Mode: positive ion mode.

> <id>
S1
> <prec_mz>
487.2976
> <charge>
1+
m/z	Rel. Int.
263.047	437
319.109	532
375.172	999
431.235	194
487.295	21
Tentatively CC(C)(C)c1cc2c(c(C(C)(C)C)c1)OP(=O)(O)Oc1c(cc(C(C)(C)C)cc1C(C)(C)C)C2 (C29H43O4P, [M+H]+). Likely class: Organic phosphoric acids and derivatives. Estimated probability 0.54. Observed at 5.5 min.
Chance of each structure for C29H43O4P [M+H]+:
  CC(C)(C)c1cc2c(c(C(C)(C)C)c1)OP(=O)(O)Oc1c(cc(C(C)(C)C)cc1C(C)(C)C)C2, p=0.54
  CC(C)(C)c1ccc2c(C(C)(C)C)c1Cc1c(C(C)(C)C)ccc(c1C(C)(C)C)OP(=O)(O)O2, p=0.04
  COP1(=O)Oc2c(cc(C(C)(C)C)cc2C(C)(C)C)-c2cc(C(C)(C)C)cc(C(C)(C)C)c2O1, p=0.04
  CC(C)(C)c1cc2c(c(C(C)(C)C)c1)Cc1c(cc(C(C)(C)C)cc1C(C)(C)C)OP(=O)(O)O2, p=0.04
  none of these, p=0.34
Assigned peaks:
  487.295 = C29H44O4P+ (precursor)
  431.235 = C25H36O4P+ (C4H8 lost)
  375.172 = C21H28O4P+
  319.109 = C17H20O4P+
  263.047 = C13H12O4P+

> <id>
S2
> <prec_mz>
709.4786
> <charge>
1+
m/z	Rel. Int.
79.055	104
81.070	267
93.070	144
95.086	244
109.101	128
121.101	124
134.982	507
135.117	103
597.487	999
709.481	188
Likely formula C38H71O8P ([M+Na]+, ion C38H71NaO8P+). Likely class: Glycerophospholipids. Estimated probability 0.94. Observed at 5.5 min.
Chance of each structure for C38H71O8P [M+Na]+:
  CCCCCC=CCC=CCCCCCCCC(=O)OC(COC(=O)CCCCCCCCCCCCCCC)COP(=O)(O)OC, p=0.30
  CCCCCC=CCC=CCCCCCCCC(=O)OCC(COP(=O)(O)OC)OC(=O)CCCCCCCCCCCCCCC (in silico), p=0.05
  CCCCCCC=CCC=CCCCCCCCC(=O)OC(COC(=O)CCCCCCCCCCCCCC)COP(=O)(O)OC, p=0.04
  CCCCCC=CCC=CCCCCCCCCCC(=O)OC(COC(=O)CCCCCCCCCCCCC)COP(=O)(O)OC, p=0.03
  none of these, p=0.58
Assigned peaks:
  709.481 = C38H71NaO8P+ (precursor)
  135.117 = C10H15+
  134.982 = CH5NaO4P+
  109.101 = C8H13+
  95.086 = C7H11+
  93.070 = C7H9+
  81.070 = C6H9+
  79.055 = C6H7+

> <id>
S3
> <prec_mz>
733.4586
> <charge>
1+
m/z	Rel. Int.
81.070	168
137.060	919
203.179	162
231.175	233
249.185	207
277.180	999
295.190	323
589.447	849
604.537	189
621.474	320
Candidate ion formulas, none certain: C38H71O9P2+ (score 0.16, explains 95%). Low-mass fragments fit 81.070 C6H9+. Observed at 5.5 min.

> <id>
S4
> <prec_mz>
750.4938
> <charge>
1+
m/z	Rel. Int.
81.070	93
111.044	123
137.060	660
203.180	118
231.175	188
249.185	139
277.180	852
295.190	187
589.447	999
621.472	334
Candidate ion formulas, none certain: C45H68NO8+ (score 0.28, explains 100%); C38H73NO11P+ (score 0.17, explains 100%). Low-mass fragments fit 111.044 C6H7O2+, 81.070 C6H9+. Observed at 5.6 min.

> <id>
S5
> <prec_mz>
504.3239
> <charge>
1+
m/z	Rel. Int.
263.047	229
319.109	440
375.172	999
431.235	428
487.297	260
Tentatively CC(C)(C)c1cc2c(c(C(C)(C)C)c1)OP(=O)(O)Oc1c(cc(C(C)(C)C)cc1C(C)(C)C)C2 (C29H43O4P, [M+NH4]+). Estimated probability 0.63. Observed at 5.6 min.
Chance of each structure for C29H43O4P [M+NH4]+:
  CC(C)(C)c1cc2c(c(C(C)(C)C)c1)OP(=O)(O)Oc1c(cc(C(C)(C)C)cc1C(C)(C)C)C2, p=0.63
  none of these, p=0.37
Assigned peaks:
  487.297 = C29H44O4P+ (NH3 lost)
  431.235 = C25H36O4P+ (C4H11N lost)
  375.172 = C21H28O4P+
  319.109 = C17H20O4P+
  263.047 = C13H12O4P+

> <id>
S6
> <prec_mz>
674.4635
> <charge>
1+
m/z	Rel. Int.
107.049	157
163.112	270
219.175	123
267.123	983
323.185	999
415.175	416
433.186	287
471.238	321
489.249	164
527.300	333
[M+NH4]+ of C39H60O8, probably CC(C)(C)c1cc(CCC(=O)OCC(CO)(CO)COC(=O)CCc2cc(C(C)(C)C)c(O)c(C(C)(C)C)c2)cc(C(C)(C)C)c1O. Estimated probability 0.77. Observed at 5.6 min.
Chance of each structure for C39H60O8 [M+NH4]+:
  CC(C)(C)c1cc(CCC(=O)OCC(CO)(CO)COC(=O)CCc2cc(C(C)(C)C)c(O)c(C(C)(C)C)c2)cc(C(C)(C)C)c1O, p=0.77
  none of these, p=0.23
Assigned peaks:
  489.249 = C27H37O8+
  433.186 = C23H29O8+
  323.185 = C18H27O5+
  267.123 = C14H19O5+
  219.175 = C15H23O+ from *Cc1cc(C(C)(C)C)c(O)c(C(C)(C)C)c1
  163.112 = C11H15O+
  107.049 = C7H7O+ hydroxybenzyl

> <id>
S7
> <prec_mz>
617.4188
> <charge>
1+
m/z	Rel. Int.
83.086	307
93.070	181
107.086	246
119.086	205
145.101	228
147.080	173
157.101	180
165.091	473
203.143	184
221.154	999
Likely formula C40H56O5 ([M+H]+, ion C40H57O5+). Estimated probability 0.88. Observed at 5.6 min.
Assigned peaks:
  221.154 = C14H21O2+
  203.143 = C14H19O+
  165.091 = C10H13O2+
  157.101 = C12H13+
  147.080 = C10H11O+
  145.101 = C11H13+
  119.086 = C9H11+
  107.086 = C8H11+
  93.070 = C7H9+
  83.086 = C6H11+

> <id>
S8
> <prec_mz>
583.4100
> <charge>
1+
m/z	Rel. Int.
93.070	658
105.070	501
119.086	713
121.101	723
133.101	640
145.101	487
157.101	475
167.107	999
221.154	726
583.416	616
Candidate ion formulas, none certain: C35H55N2O5+ (score 0.54, explains 100%). The first would be C35H54N2O5 as [M+H]+. If C35H55N2O5+: peaks explained: 221.154 C14H21O2+, 167.107 C10H15O2+, 157.101 C12H13+, 145.101 C11H13+, 133.101 C10H13+, 119.086 C9H11+, 105.070 C8H9+, 93.070 C7H9+. Observed at 5.6 min.

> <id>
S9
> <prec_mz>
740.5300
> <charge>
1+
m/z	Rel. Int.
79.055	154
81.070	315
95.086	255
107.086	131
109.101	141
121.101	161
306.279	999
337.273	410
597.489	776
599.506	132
Candidate ion formulas, none certain: C41H74NO10+ (score 0.54, explains 96%). If C41H74NO10+: assigned ions: 599.506 C39H67O4+, 597.489 C39H65O4+, 337.273 C21H37O3+, 306.279 C20H36NO+, 109.101 C8H13+, 107.086 C8H11+, 95.086 C7H11+, 81.070 C6H9+, 79.055 C6H7+. Observed at 5.6 min.

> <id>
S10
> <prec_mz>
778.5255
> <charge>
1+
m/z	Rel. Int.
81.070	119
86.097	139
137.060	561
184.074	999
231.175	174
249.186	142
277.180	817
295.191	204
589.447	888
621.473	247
Low-mass fragments fit 86.097 C5H12N+, 81.070 C6H9+. Observed at 5.6 min.

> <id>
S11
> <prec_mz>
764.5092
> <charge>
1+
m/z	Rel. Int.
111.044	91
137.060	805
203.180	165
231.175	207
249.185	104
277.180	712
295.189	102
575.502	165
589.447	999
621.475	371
Low-mass fragments fit 111.044 C6H7O2+. Observed at 5.7 min.

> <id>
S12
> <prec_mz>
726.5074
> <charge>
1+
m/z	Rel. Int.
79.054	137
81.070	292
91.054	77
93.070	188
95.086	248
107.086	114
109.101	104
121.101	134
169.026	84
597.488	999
[M+NH4]+ of C40H69O8P; a weak lead is CCC=CCC=CCC=CCCCCCCCC(=O)OC(COC(=O)CCCCCCCC=CCC=CCCCCC)COP(=O)(O)OC or something close to it. Likely class: Glycerophospholipids. Estimated probability 0.66. Observed at 5.7 min.
Chance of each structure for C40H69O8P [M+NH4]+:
  CCC=CCC=CCC=CCCCCCCCC(=O)OC(COC(=O)CCCCCCCC=CCC=CCCCCC)COP(=O)(O)OC, p=0.66
  CCC=CCC=CCC=CCCCCCCCCCC(=O)OC(COC(=O)CCCCCCCC=CCC=CCCC)COP(=O)(O)OC, p=0.04
  none of these, p=0.30
Assigned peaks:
  169.026 = C4H10O5P+
  109.101 = C8H13+
  107.086 = C8H11+
  95.086 = C7H11+
  93.070 = C7H9+
  91.054 = C7H7+
  81.070 = C6H9+
  79.054 = C6H7+

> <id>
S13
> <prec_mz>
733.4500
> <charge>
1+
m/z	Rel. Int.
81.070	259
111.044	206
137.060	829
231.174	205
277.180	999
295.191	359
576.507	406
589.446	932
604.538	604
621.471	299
Candidate ion formulas, none certain: C39H66NaO11+ (score 0.13, explains 86%). Low-mass fragments fit 111.044 C6H7O2+, 81.070 C6H9+. Observed at 5.7 min.

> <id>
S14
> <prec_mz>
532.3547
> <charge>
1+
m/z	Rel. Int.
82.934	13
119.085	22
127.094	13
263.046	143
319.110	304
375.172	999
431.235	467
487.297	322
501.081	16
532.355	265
Candidate ion formulas, none certain: C33H46N3O3+ (score 0.27, explains 88%). Mass differences fit C2H7N to 487.297. Observed at 5.7 min.

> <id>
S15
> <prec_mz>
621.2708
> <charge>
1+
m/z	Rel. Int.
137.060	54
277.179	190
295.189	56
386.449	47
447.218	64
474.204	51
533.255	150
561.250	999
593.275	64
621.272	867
Best ion formula, uncertain: C36H37N4O6+. Estimated probability 0.64. Observed at 5.8 min.
Assigned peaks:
  621.272 = C36H37N4O6+ (precursor)
  593.275 = C35H37N4O5+ (CO lost)
  561.250 = C34H33N4O4+ (C2H4O2 lost)
  533.255 = C33H33N4O3+ (C3H4O3 lost)
  474.204 = C27H28N3O5+
  137.060 = C8H9O2+

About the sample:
Sample origin: Cucumis melo
MS platform: q-exactive
Study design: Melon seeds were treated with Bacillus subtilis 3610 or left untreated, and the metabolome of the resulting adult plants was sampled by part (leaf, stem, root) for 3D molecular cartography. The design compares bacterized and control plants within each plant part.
Treatment: seed bacterization with Bacillus subtilis 3610
Material: stem
Time: 45 days plant
Data set: Bacterized plants 2 - control and 3610
